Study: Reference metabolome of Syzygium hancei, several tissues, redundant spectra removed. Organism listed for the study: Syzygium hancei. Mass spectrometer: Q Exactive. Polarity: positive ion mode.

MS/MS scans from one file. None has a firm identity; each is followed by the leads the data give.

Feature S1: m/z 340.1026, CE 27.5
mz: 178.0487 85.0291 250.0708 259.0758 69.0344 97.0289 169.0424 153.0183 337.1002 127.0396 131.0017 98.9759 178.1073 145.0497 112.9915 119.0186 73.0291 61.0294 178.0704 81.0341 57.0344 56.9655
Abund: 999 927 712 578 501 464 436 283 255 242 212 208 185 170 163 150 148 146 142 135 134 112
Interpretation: Tentative composition C15H18NO8+.
Assigned peaks: 57.0344: C3H5O+; 61.0294: C2H5O2+; 69.0344: C4H5O+; 73.0291: C3H5O2+; 81.0341: C5H5O+; 85.0291: C4H5O2+; 97.0289: C5H5O2+; 127.0396: C6H7O3+; 145.0497: C6H9O4+; 153.0183: C7H5O4+; 178.0704: C6H12NO5+; 250.0708: C12H12NO5+ (C3H6O3 lost)

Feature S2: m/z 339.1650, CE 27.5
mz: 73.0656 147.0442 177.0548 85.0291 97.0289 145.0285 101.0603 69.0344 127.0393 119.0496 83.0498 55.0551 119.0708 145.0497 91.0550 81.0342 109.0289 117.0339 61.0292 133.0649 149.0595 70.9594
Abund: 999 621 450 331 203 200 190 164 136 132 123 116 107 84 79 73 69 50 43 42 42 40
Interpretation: Tentative composition C14H27O9+.
Assigned peaks: 55.0551: C4H7+; 61.0292: C2H5O2+; 69.0344: C4H5O+; 73.0656: C4H9O+; 81.0342: C5H5O+; 83.0498: C5H7O+; 85.0291: C4H5O2+; 91.0550: C7H7+; 97.0289: C5H5O2+; 101.0603: C5H9O2+; 109.0289: C6H5O2+; 117.0339: C8H5O+; 119.0496: C8H7O+; 119.0708: C5H11O3+; 127.0393: C6H7O3+; 133.0649: C9H9O+; 145.0285: C9H5O2+; 145.0497: C6H9O4+; 147.0442: C9H7O2+; 149.0595: C9H9O2+; 177.0548: C10H9O3+

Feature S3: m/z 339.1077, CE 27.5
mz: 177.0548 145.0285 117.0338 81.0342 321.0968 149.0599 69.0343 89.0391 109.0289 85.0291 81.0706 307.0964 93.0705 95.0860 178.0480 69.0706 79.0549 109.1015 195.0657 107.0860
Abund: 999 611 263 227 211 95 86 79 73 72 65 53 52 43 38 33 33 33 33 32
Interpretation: [M+H-H2O]+ of C16H20O9; a weak lead is HY-N2723, COc1cc(C=CC(=O)OCC2OC(O)C(O)C(O)C2O)ccc1O or something close to it. Likely class: Cinnamic acids and derivatives.
Candidates for C16H20O9 [M+H-H2O]+, with the chance of each: HY-N2723, COc1cc(C=CC(=O)OCC2OC(O)C(O)C(O)C2O)ccc1O 0.19; Feruloyl Hexoside, COc1cc(C=CC(=O)OC2OC(CO)C(O)C(O)C2O)ccc1O 0.14; none of these 0.67
Assigned peaks: 69.0343: C4H5O+; 81.0342: C5H5O+; 81.0706: C6H9+; 85.0291: C4H5O2+; 89.0391: C7H5+; 93.0705: C7H9+; 95.0860: C7H11+; 109.0289: C6H5O2+; 117.0338: C8H5O+; 145.0285: C9H5O2+; 149.0599: C9H9O2+; 177.0548: C10H9O3+; 321.0968: C16H17O7+ (H2O lost)

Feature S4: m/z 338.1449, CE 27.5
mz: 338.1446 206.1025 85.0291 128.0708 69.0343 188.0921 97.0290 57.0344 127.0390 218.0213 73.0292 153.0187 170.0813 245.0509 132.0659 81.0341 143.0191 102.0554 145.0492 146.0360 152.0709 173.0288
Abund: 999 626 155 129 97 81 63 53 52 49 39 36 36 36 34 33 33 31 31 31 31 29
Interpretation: Likely formula C13H23NO9 ([M+H]+, ion C13H24NO9+).
Assigned peaks: 57.0344: C3H5O+; 69.0343: C4H5O+; 73.0292: C3H5O2+; 81.0341: C5H5O+; 85.0291: C4H5O2+; 97.0290: C5H5O2+; 102.0554: C4H8NO2+; 127.0390: C6H7O3+; 128.0708: C6H10NO2+; 132.0659: C5H10NO3+; 143.0191: C2H7O7+; 145.0492: C6H9O4+; 152.0709: C8H10NO2+; 153.0187: C7H5O4+; 170.0813: C8H12NO3+; 173.0288: C3H9O8+; 188.0921: C8H14NO4+; 206.1025: C8H16NO5+; 338.1446: precursor

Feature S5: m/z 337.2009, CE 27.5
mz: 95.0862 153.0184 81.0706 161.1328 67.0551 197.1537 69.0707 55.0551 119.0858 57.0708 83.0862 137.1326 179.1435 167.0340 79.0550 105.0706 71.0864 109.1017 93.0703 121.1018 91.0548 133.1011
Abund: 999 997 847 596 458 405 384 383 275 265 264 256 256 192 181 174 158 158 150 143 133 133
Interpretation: Tentative composition C19H29O5+. This spectrum alone may not be enough to confirm it.
Assigned peaks: 55.0551: C4H7+; 57.0708: C4H9+; 67.0551: C5H7+; 69.0707: C5H9+; 71.0864: C5H11+; 79.0550: C6H7+; 81.0706: C6H9+; 83.0862: C6H11+; 91.0548: C7H7+; 93.0703: C7H9+; 95.0862: C7H11+; 105.0706: C8H9+; 109.1017: C8H13+; 119.0858: C9H11+; 121.1018: C9H13+; 133.1011: C10H13+; 137.1326: C10H17+; 153.0184: C7H5O4+; 161.1328: C12H17+; 167.0340: C8H7O4+; 179.1435: C12H19O+; 197.1537: C12H21O2+

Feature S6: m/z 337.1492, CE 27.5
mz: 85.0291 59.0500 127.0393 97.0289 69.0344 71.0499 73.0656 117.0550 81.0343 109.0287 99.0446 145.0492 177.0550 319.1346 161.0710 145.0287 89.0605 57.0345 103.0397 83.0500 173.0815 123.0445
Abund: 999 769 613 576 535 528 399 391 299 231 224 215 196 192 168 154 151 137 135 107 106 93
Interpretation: Tentative composition C14H25O9+.
Assigned peaks: 57.0345: C3H5O+; 59.0500: C3H7O+; 69.0344: C4H5O+; 71.0499: C4H7O+; 73.0656: C4H9O+; 81.0343: C5H5O+; 83.0500: C5H7O+; 85.0291: C4H5O2+; 89.0605: C4H9O2+; 97.0289: C5H5O2+; 99.0446: C5H7O2+; 103.0397: C4H7O3+; 109.0287: C6H5O2+; 117.0550: C5H9O3+; 123.0445: C7H7O2+; 127.0393: C6H7O3+; 145.0287: C9H5O2+; 145.0492: C6H9O4+; 173.0815: C8H13O4+; 177.0550: C10H9O3+

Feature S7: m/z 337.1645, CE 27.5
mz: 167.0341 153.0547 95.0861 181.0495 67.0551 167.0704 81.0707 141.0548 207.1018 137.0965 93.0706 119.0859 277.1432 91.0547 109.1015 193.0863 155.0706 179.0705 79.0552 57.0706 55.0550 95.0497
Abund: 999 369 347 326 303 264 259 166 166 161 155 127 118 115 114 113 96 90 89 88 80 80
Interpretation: Likely formula C18H24O6 ([M+H]+, ion C18H25O6+).
Assigned peaks: 55.0550: C4H7+; 57.0706: C4H9+; 67.0551: C5H7+; 79.0552: C6H7+; 81.0707: C6H9+; 91.0547: C7H7+; 93.0706: C7H9+; 95.0497: C6H7O+; 95.0861: C7H11+; 109.1015: C8H13+; 119.0859: C9H11+; 137.0965: C9H13O+; 141.0548: C7H9O3+; 153.0547: C8H9O3+; 155.0706: C8H11O3+; 167.0341: C8H7O4+; 167.0704: C9H11O3+; 179.0705: C10H11O3+; 181.0495: C9H9O4+; 193.0863: C11H13O3+; 207.1018: C12H15O3+; 277.1432: C16H21O4+ (C2H4O2 lost)

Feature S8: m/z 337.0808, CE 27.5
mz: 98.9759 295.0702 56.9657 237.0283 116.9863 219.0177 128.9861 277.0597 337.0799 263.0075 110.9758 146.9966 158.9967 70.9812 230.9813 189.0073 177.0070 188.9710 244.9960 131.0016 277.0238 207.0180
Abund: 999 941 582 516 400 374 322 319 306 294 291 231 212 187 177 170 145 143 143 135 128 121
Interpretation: Likely calcium adduct ion: CaC11H21O9+.

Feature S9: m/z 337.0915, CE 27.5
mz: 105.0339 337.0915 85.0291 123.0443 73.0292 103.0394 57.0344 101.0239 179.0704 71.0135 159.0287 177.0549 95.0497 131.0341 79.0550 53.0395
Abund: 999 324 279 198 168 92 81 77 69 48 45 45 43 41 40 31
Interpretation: Tentative composition C16H17O8+.
Assigned peaks: 57.0344: C3H5O+; 71.0135: C3H3O2+; 73.0292: C3H5O2+; 79.0550: C6H7+; 85.0291: C4H5O2+; 95.0497: C6H7O+; 101.0239: C4H5O3+; 103.0394: C4H7O3+; 105.0339: C7H5O+; 123.0443: C7H7O2+; 131.0341: C5H7O4+; 159.0287: C6H7O5+; 177.0549: C10H9O3+; 179.0704: C10H11O3+; 337.0915: precursor

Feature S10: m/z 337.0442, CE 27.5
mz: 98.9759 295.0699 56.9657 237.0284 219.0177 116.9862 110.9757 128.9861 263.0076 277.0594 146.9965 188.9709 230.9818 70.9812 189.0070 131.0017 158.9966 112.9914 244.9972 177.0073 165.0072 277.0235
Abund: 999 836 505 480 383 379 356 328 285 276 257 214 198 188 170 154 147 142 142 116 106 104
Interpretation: Likely calcium adduct ion: CaC10H17O10+.

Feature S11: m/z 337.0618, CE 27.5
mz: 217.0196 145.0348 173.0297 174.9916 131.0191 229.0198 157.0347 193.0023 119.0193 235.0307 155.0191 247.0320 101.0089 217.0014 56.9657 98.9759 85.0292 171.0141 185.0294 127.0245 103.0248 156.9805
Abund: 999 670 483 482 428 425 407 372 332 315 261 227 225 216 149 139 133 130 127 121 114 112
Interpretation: No annotation.

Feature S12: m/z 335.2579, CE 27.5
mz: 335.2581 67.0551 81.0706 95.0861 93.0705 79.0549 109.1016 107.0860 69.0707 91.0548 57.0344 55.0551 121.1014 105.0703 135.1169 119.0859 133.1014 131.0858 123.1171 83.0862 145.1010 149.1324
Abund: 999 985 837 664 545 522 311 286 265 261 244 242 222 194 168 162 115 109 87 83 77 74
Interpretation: A weak lead: MG 18:3, C21H36O4, [M+H-H2O]+.
Assigned peaks: 55.0551: C4H7+; 57.0344: C3H5O+; 67.0551: C5H7+; 69.0707: C5H9+; 79.0549: C6H7+; 81.0706: C6H9+; 83.0862: C6H11+; 91.0548: C7H7+; 93.0705: C7H9+; 95.0861: C7H11+; 105.0703: C8H9+; 107.0860: C8H11+; 109.1016: C8H13+; 119.0859: C9H11+; 121.1014: C9H13+; 123.1171: C9H15+; 131.0858: C10H11+; 133.1014: C10H13+; 135.1169: C10H15+; 145.1010: C11H13+; 149.1324: C11H17+; 335.2581: precursor

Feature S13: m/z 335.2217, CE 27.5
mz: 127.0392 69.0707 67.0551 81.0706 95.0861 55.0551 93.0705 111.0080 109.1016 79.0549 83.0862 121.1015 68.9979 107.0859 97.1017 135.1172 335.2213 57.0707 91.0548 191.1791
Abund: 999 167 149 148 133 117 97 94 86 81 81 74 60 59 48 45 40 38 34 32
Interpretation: Likely formula C20H30O4 ([M+H]+, ion C20H31O4+).
Assigned peaks: 55.0551: C4H7+; 67.0551: C5H7+; 68.9979: C3HO2+; 69.0707: C5H9+; 79.0549: C6H7+; 81.0706: C6H9+; 83.0862: C6H11+; 93.0705: C7H9+; 95.0861: C7H11+; 97.1017: C7H13+; 107.0859: C8H11+; 109.1016: C8H13+; 111.0080: C5H3O3+; 121.1015: C9H13+; 127.0392: C6H7O3+; 135.1172: C10H15+; 335.2213: precursor

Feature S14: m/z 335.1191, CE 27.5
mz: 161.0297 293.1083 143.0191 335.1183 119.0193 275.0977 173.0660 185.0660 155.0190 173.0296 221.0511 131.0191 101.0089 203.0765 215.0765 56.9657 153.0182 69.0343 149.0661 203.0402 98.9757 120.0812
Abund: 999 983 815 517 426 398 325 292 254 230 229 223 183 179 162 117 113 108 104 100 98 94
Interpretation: Mass differences fit C2H2O to 293.1083, C2H4O2 to 275.0977, C5H8O4 to 203.0765, C6H10O5 to 173.0660. Low-mass fragments fit 120.0812 C8H10N+.

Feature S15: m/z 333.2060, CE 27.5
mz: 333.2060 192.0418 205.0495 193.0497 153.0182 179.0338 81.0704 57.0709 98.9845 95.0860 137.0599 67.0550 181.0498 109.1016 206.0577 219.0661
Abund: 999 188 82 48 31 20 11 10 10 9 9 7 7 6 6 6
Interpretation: [M+H]+ of C20H28O4; probably Chrom-5,7-diol-4-one, 2-undecyl-, CCCCCCCCCCCc1cc(=O)c2c(O)cc(O)cc2o1 or a near isomer.
Candidates for C20H28O4 [M+H]+, with the chance of each: Chrom-5,7-diol-4-one, 2-undecyl-, CCCCCCCCCCCc1cc(=O)c2c(O)cc(O)cc2o1 0.81; none of these 0.19
Assigned peaks: 57.0709: C4H9+; 81.0704: C6H9+; 95.0860: C7H11+; 137.0599: C8H9O2+; 153.0182: C7H5O4+; 179.0338: C9H7O4+; 192.0418: C10H8O4+•; 193.0497: C10H9O4+; 205.0495: C11H9O4+; 333.2060: precursor

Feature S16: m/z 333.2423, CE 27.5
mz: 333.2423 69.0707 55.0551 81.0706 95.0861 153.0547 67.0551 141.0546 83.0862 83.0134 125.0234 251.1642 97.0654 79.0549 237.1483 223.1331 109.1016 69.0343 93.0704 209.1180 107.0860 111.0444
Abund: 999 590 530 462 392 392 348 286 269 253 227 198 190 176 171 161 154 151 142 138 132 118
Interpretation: Likely formula C21H32O3 ([M+H]+, ion C21H33O3+).
Candidates for C21H32O3 [M+H]+, with the chance of each: CCCC=CC=CCCCCCCCCc1cc(O)c(C)c(=O)o1 (in silico) 0.12; 4-methoxy-6-[(9E,11E)-pentadeca-9,11-dienyl]pyran-2-one, CCCC=CC=CCCCCCCCCc1cc(OC)cc(=O)o1 0.04; none of these 0.84
Assigned peaks: 55.0551: C4H7+; 67.0551: C5H7+; 69.0343: C4H5O+; 69.0707: C5H9+; 79.0549: C6H7+; 81.0706: C6H9+; 83.0134: C4H3O2+; 83.0862: C6H11+; 93.0704: C7H9+; 95.0861: C7H11+; 97.0654: C6H9O+; 107.0860: C8H11+; 109.1016: C8H13+; 111.0444: C6H7O2+; 125.0234: C6H5O3+; 141.0546: C7H9O3+; 153.0547: C8H9O3+; 209.1180: C12H17O3+; 223.1331: C13H19O3+; 237.1483: C14H21O3+ (C7H12 lost); 251.1642: C15H23O3+ (C6H10 lost); 333.2423: precursor

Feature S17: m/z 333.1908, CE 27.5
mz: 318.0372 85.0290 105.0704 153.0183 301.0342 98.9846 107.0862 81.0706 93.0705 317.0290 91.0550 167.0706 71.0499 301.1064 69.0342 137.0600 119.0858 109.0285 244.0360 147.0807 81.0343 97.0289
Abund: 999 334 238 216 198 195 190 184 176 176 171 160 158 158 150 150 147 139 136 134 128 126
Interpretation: Likely formula C16H28O7 ([M+H]+, ion C16H29O7+).
Assigned peaks: 69.0342: C4H5O+; 71.0499: C4H7O+; 81.0343: C5H5O+; 81.0706: C6H9+; 85.0290: C4H5O2+; 91.0550: C7H7+; 93.0705: C7H9+; 97.0289: C5H5O2+; 105.0704: C8H9+; 107.0862: C8H11+; 109.0285: C6H5O2+; 119.0858: C9H11+; 137.0600: C8H9O2+; 147.0807: C10H11O+; 153.0183: C7H5O4+; 167.0706: C9H11O3+

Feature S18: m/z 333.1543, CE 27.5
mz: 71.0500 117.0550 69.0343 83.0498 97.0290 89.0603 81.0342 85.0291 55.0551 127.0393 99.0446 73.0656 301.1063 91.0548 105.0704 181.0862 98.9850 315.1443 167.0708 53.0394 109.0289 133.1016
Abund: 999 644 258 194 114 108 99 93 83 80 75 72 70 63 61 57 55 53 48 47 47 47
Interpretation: Likely formula C15H24O8 ([M+H]+, ion C15H25O8+).
Assigned peaks: 53.0394: C4H5+; 55.0551: C4H7+; 69.0343: C4H5O+; 71.0500: C4H7O+; 73.0656: C4H9O+; 81.0342: C5H5O+; 83.0498: C5H7O+; 85.0291: C4H5O2+; 89.0603: C4H9O2+; 91.0548: C7H7+; 97.0290: C5H5O2+; 99.0446: C5H7O2+; 105.0704: C8H9+; 109.0289: C6H5O2+; 117.0550: C5H9O3+; 127.0393: C6H7O3+; 133.1016: C10H13+; 167.0708: C9H11O3+; 181.0862: C10H13O3+; 315.1443: C15H23O7+ (H2O lost)

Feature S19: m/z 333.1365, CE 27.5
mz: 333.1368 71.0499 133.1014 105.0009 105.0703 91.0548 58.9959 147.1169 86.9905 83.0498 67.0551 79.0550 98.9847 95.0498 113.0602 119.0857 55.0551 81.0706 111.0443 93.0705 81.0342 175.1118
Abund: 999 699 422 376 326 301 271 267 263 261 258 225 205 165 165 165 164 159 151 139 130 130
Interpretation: Low-mass fragments fit 147.1169 C11H15+, 133.1014 C10H13+, 119.0857 C9H11+, 113.0602 C6H9O2+, 111.0443 C6H7O2+, 105.0703 C8H9+, 95.0498 C6H7O+, 93.0705 C7H9+, 91.0548 C7H7+.

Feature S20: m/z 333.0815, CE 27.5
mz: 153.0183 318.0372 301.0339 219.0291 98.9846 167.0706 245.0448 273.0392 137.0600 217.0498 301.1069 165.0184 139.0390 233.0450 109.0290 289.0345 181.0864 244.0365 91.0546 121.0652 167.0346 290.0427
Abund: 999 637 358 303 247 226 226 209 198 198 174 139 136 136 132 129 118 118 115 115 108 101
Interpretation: Tentative composition C13H17O10+.
Assigned peaks: 91.0546: C7H7+; 109.0290: C6H5O2+; 121.0652: C8H9O+; 137.0600: C8H9O2+; 139.0390: C7H7O3+; 153.0183: C7H5O4+; 165.0184: C8H5O4+; 167.0346: C8H7O4+; 167.0706: C9H11O3+; 181.0864: C10H13O3+; 217.0498: C12H9O4+; 219.0291: C11H7O5+; 233.0450: C12H9O5+; 244.0365: C13H8O5+•

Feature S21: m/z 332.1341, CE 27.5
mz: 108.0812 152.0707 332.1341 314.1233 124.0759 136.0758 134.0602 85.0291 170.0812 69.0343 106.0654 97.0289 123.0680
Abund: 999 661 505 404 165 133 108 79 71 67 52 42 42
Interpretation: [M+H]+ of C14H21NO8; a weak lead is Pyridoxine + O-Hex, Cc1ncc(COC2OC(CO)C(O)C(O)C2O)c(CO)c1O or something close to it.
Candidates for C14H21NO8 [M+H]+, with the chance of each: Pyridoxine + O-Hex, Cc1ncc(COC2OC(CO)C(O)C(O)C2O)c(CO)c1O 0.24; Cc1ncc(COCC2OC(O)C(O)C(O)C2O)c(CO)c1O 0.06; Cc1ncc(COC2(CO)OC(CO)C(O)C2O)c(CO)c1O 0.04; none of these 0.66
Assigned peaks: 69.0343: C4H5O+; 85.0291: C4H5O2+; 97.0289: C5H5O2+; 106.0654: C7H8N+; 108.0812: C7H10N+; 124.0759: C7H10NO+; 134.0602: C8H8NO+; 136.0758: C8H10NO+; 152.0707: C8H10NO2+; 170.0812: C8H12NO3+; 314.1233: C14H20NO7+ (H2O lost); 332.1341: precursor

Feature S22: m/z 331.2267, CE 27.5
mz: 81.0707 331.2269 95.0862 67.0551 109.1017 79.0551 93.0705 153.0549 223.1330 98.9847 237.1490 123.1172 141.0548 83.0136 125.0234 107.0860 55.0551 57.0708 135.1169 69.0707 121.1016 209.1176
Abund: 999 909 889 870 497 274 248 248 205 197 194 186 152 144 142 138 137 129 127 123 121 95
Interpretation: Likely formula C21H30O3 ([M+H]+, ion C21H31O3+).
Assigned peaks: 55.0551: C4H7+; 57.0708: C4H9+; 67.0551: C5H7+; 69.0707: C5H9+; 79.0551: C6H7+; 81.0707: C6H9+; 83.0136: C4H3O2+; 93.0705: C7H9+; 95.0862: C7H11+; 107.0860: C8H11+; 109.1017: C8H13+; 121.1016: C9H13+; 123.1172: C9H15+; 125.0234: C6H5O3+; 135.1169: C10H15+; 141.0548: C7H9O3+; 153.0549: C8H9O3+; 209.1176: C12H17O3+; 223.1330: C13H19O3+; 237.1490: C14H21O3+ (C7H10 lost); 331.2269: precursor
